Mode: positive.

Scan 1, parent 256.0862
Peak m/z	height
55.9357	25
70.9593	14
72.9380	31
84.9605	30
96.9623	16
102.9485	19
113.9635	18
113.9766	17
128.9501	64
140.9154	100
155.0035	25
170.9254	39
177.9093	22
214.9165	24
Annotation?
No confident formula. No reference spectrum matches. Eluted at 14.3 min.

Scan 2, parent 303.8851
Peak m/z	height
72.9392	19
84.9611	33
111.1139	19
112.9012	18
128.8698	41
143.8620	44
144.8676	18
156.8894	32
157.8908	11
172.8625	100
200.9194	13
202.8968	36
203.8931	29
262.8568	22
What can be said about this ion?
Likely inorganic or metal-containing ion. Eluted at 14.3 min.

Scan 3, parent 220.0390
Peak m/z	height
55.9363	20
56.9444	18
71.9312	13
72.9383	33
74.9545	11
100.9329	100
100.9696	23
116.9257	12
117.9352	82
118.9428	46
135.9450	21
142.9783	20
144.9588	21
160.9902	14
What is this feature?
Likely inorganic or metal-containing ion. Eluted at 14.3 min.

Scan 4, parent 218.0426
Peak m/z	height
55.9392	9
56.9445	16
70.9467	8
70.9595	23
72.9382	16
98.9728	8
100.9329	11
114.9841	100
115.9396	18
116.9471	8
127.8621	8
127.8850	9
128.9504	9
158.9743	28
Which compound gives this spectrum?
Likely inorganic or metal-containing ion. Eluted at 14.3 min.

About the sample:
Source given for the study: unidentified soil organisms
Mass spectrometer: TripleTOF 5600
Sample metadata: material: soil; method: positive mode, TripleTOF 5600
Dataset: Nitrogen deposition soil samples
MassIVE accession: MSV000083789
